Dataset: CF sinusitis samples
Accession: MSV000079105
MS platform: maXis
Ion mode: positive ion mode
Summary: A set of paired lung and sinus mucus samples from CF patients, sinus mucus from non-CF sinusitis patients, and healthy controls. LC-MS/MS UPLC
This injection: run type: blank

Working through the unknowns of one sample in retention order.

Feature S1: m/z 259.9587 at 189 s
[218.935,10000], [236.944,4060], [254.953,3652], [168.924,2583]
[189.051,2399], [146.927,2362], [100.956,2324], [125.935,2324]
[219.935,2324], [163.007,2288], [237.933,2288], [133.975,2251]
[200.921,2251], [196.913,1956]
Reads as inorganic or metal-containing ion. Confidence 0.65.

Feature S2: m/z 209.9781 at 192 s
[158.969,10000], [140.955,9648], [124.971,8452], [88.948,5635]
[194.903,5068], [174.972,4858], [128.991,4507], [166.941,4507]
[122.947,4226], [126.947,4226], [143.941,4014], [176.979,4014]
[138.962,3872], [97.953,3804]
Reads as inorganic or metal-containing ion. Confidence 0.65.

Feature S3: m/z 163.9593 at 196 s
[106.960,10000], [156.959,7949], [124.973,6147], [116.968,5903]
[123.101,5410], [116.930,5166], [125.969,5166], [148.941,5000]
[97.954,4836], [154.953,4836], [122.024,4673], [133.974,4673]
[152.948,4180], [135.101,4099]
Reads as inorganic or metal-containing ion. Confidence 0.65.

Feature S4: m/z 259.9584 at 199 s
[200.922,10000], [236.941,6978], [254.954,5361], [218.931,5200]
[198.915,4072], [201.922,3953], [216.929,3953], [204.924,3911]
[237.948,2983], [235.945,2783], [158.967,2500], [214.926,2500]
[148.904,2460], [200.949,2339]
Reads as inorganic or metal-containing ion. Confidence 0.65.

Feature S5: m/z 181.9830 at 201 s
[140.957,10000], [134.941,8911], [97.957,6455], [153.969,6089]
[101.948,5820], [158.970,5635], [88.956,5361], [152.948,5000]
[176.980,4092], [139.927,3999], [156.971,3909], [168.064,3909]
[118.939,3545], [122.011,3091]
Reads as inorganic or metal-containing ion. Confidence 0.65.

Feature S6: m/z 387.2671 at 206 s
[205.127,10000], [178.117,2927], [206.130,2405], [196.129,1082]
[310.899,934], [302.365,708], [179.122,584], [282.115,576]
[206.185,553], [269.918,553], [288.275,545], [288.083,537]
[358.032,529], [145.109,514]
Best ion formula, uncertain: C23H35N2O3+. Much of the strong signal is not assigned to this ion.

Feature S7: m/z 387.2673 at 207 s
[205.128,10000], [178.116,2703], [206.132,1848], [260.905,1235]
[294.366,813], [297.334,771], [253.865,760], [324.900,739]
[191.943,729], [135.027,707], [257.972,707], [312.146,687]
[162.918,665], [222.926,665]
Best ion formula, uncertain: C23H35N2O3+. Much of the strong signal is not assigned to this ion.

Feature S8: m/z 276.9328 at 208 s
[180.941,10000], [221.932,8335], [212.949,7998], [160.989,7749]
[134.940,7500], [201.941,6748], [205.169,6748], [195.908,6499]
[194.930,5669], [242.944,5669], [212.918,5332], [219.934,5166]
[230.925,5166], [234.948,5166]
Reads as inorganic or metal-containing ion. Confidence 0.65.

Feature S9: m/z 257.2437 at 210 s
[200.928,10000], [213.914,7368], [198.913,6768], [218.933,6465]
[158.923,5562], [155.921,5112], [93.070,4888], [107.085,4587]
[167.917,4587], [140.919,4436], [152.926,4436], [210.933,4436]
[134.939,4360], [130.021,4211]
No confident formula. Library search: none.

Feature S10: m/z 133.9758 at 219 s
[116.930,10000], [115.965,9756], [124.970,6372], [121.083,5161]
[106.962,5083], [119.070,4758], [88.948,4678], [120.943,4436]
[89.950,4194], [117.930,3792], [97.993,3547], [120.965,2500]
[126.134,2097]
Reads as inorganic or metal-containing ion. Confidence 0.65.

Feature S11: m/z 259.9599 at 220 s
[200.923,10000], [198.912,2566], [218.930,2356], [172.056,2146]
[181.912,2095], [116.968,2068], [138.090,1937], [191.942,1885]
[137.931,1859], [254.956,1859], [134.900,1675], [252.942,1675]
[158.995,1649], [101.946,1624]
Reads as inorganic or metal-containing ion. Confidence 0.65.

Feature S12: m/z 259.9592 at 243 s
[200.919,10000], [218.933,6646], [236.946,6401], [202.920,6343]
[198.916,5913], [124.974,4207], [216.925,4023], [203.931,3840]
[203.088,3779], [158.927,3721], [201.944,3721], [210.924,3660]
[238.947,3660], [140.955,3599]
Reads as inorganic or metal-containing ion. Confidence 0.65.

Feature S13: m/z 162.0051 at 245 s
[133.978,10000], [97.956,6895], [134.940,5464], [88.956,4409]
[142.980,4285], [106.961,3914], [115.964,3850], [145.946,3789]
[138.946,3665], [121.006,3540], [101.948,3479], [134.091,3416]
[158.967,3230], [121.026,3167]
Reads as inorganic or metal-containing ion. Confidence 0.65.

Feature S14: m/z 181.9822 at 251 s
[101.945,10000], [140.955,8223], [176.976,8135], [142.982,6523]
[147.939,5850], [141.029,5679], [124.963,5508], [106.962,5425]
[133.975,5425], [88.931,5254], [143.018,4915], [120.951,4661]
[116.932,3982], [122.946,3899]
Reads as inorganic or metal-containing ion. Confidence 0.65.

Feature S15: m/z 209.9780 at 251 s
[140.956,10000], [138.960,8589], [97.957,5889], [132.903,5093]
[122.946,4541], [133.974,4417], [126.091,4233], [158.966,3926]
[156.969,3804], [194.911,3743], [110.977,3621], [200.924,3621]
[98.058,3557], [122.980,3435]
Reads as inorganic or metal-containing ion. Confidence 0.65.

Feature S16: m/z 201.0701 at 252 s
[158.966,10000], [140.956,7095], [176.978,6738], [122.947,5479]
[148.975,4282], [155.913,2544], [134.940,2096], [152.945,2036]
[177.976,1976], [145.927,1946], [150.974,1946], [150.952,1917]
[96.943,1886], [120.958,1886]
No confident formula. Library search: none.

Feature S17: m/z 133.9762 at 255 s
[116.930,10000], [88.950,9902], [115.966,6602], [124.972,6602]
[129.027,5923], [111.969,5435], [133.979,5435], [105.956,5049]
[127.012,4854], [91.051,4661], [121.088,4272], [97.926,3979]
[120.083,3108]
Reads as inorganic or metal-containing ion. Confidence 0.65.

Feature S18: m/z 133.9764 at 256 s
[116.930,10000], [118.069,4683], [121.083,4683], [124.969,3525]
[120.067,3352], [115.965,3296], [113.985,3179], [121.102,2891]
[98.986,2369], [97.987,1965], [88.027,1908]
Mass differences fit H2O to 115.965. No confident formula. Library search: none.

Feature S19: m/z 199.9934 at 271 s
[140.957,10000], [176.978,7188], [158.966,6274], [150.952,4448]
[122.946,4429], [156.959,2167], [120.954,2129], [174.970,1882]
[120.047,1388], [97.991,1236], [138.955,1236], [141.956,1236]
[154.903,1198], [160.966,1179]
Reads as inorganic or metal-containing ion. Confidence 0.65.

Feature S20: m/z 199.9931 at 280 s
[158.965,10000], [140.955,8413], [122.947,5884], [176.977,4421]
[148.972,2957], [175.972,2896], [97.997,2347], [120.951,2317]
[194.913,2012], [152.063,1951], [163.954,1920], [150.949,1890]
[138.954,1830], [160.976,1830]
Reads as inorganic or metal-containing ion. Confidence 0.65.

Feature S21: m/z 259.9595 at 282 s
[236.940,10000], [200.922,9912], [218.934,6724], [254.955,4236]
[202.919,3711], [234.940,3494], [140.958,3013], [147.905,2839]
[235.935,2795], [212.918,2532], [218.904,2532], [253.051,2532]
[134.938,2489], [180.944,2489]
Reads as inorganic or metal-containing ion. Confidence 0.65.

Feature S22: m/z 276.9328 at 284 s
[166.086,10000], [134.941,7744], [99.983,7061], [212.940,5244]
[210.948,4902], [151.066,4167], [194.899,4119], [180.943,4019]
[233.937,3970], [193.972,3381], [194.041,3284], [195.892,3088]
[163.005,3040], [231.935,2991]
Best ion formula, uncertain: C7H5Cl3N2NaO2+. Much of the strong signal is not assigned to this ion.

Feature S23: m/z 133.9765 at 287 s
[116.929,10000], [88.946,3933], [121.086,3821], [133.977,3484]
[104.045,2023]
Reads as inorganic or metal-containing ion. Confidence 0.65.

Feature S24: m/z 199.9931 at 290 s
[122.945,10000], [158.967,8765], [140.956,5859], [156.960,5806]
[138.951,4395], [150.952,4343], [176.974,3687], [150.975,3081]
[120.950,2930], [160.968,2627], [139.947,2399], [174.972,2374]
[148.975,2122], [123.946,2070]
Reads as inorganic or metal-containing ion. Confidence 0.65.

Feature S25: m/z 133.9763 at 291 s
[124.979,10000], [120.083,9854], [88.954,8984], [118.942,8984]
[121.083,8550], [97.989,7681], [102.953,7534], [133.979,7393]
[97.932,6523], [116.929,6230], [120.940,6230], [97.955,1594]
Reads as inorganic or metal-containing ion. Confidence 0.65.

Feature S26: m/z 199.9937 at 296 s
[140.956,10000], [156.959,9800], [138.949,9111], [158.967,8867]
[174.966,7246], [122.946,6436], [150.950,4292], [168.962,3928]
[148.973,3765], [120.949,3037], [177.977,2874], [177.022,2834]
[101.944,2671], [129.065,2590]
Reads as inorganic or metal-containing ion. Confidence 0.65.

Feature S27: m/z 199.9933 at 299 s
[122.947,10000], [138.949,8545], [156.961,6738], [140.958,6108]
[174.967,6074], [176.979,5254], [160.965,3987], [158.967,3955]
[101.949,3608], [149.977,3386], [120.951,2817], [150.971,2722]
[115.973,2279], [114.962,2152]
Reads as inorganic or metal-containing ion. Confidence 0.65.

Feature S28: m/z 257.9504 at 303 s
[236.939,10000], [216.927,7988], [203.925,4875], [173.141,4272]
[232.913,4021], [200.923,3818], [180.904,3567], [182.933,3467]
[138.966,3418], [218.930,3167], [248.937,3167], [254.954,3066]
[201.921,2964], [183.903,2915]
Reads as inorganic or metal-containing ion. Confidence 0.65.

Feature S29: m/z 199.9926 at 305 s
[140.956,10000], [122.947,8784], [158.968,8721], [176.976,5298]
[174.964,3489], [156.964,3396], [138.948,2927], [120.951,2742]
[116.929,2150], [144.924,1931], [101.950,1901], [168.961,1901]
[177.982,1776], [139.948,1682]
Reads as inorganic or metal-containing ion. Confidence 0.65.
